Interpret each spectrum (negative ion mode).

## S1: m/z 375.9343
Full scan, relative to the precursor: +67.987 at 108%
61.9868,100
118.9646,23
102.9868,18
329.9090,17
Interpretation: Reads as inorganic or metal-containing ion. Estimated probability 0.65. Eluted at 1.1 min. Energy setting: 60.

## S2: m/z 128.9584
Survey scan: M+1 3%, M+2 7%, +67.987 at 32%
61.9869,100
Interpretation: Reads as inorganic or metal-containing ion. Estimated probability 0.65. Eluted at 1.1 min. Energy setting: 60.

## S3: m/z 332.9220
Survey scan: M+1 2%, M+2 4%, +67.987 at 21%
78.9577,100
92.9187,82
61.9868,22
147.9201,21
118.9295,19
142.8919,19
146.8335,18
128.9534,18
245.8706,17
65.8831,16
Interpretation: Reads as inorganic or metal-containing ion. Estimated probability 0.65. Eluted at 1.2 min. Energy setting: 60.

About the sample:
Organism: Rattus norvegicus
Mass spectrometer: Thermo Q Exactive Orbitrap
Health: CCl4-induced liver fibrosis
Treatment: normal saline (CCl4 model control)
Material: feces
Time: 2 weeks
Sample: concentration: 0.90%; sample source: normal saline
Study: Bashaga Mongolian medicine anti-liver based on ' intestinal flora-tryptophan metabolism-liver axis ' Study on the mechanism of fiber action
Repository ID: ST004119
